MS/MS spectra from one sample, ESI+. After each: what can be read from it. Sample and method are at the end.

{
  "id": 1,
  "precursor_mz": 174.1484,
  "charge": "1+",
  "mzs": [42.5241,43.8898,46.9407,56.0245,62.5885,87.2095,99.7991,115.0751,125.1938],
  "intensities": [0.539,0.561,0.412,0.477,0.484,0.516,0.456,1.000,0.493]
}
The ion is C9H20NO2+. Some main peaks are unassigned, so the spectrum may be mixed. RT 191 s. Collision energy 50.

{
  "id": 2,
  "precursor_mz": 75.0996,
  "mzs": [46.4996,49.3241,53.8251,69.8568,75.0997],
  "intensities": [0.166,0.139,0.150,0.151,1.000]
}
The ion is C4H12N+. The selected precursor is its M+1 isotope peak. RT 203 s. Collision energy 50.

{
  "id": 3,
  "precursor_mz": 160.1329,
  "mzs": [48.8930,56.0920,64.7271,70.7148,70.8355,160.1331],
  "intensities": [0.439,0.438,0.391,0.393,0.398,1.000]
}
The ion is C8H18NO2+. This scan alone may not settle the call. Some main peaks are unassigned, so the spectrum may be mixed. RT 214 s. Collision energy 50.

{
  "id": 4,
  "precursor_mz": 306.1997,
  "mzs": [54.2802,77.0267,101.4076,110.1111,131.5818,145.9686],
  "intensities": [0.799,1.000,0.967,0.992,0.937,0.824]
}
Ion formula probably C16H25N4O2+. The selected precursor is its M+1 isotope peak. RT 191 s. Collision energy 50.

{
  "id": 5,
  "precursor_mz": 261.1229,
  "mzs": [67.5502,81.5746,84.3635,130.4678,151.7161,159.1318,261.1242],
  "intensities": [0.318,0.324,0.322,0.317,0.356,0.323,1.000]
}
Ion formula probably C14H17N2O3+. This scan alone may not settle the call. Some main peaks are unassigned, so the spectrum may be mixed. RT 186 s. Collision energy 50.

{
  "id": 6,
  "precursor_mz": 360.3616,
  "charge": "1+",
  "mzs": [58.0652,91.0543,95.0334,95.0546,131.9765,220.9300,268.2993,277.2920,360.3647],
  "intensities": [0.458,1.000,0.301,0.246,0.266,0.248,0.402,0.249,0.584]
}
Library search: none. Ranked ion formulas (unconfirmed): C25H46N+ (score 0.69, explains 47%). Assuming C25H46N+: peaks explained: 268.2993 C18H38N+, 91.0543 C7H7+, 58.0652 C3H8N+. RT 200 s. Collision energy 50.

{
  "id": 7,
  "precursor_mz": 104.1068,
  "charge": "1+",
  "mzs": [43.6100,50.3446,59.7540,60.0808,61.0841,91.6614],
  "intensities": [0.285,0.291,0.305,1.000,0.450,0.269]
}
Choline, C[N+](C)(C)CCO; C5H14NO, [M]+. No standard was run. Some main peaks are unassigned, so the spectrum may be mixed. RT 214 s. Collision energy 50.

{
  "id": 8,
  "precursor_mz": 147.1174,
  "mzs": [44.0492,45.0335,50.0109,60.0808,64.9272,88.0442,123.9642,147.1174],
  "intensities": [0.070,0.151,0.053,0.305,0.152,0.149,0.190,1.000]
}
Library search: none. No formula scored well. Losses from the precursor: C3H9N to 88.0442. RT 214 s. Collision energy 50.

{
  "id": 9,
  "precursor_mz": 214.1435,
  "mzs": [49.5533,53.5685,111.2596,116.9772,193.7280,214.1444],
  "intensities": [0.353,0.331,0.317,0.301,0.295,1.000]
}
The ion is C11H20NO3+. This scan alone may not settle the call. Some main peaks are unassigned, so the spectrum may be mixed. RT 221 s. Collision energy 50.

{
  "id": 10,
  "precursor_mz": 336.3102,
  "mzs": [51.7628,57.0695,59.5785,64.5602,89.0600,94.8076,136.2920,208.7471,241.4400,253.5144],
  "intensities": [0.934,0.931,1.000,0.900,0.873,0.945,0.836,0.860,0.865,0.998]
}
Ion formula probably C18H42NO4+. Some main peaks are unassigned, so the spectrum may be mixed. RT 208 s. Collision energy 50.

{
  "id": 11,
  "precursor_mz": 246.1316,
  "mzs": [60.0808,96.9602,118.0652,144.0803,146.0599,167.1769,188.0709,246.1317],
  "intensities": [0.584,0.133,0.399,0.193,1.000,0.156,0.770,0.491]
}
The ion is C14H17N2O2+. The selected precursor is its M+1 isotope peak. RT 189 s. Collision energy 50.

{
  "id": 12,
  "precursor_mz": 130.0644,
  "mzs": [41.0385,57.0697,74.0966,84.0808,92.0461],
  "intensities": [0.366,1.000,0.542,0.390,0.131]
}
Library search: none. No formula scored well. Low-mass fragments fit 41.0385 C3H5+. The spectrum may be mixed. RT 187 s. Collision energy 50.

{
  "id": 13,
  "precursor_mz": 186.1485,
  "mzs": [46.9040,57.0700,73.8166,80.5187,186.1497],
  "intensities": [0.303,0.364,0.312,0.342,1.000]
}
The ion is C10H20NO2+. This scan alone may not settle the call. The spectrum may be mixed. RT 225 s. Collision energy 50.

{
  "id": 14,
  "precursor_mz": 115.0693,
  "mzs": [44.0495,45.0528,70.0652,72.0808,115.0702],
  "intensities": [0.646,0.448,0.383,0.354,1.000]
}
The ion is C4H8N3O+. The selected precursor is its M+1 isotope peak. The spectrum may be mixed. RT 201 s. Collision energy 50.

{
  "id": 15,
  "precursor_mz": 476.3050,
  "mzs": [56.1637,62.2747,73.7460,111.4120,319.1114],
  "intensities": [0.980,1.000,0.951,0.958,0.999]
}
Ion formula probably C20H46NO11+. This scan alone may not settle the call. Some main peaks are unassigned, so the spectrum may be mixed. RT 216 s. Collision energy 50.

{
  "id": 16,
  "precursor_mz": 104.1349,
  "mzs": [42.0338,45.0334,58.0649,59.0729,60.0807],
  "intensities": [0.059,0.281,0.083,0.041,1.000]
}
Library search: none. No formula scored well. The spectrum may be mixed. RT 220 s. Collision energy 50.

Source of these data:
Species: Homo sapiens (uninfected)
Acquired on: Thermo Orbitrap Exploris 240
Sample: material: red blood cells; time: 8 h; health: uninfected; dose: 41 µM; chromatography: HILIC; Atlantis Premier BEH Z-HILIC (100 x 2.1mm, 1.7um)
Dataset: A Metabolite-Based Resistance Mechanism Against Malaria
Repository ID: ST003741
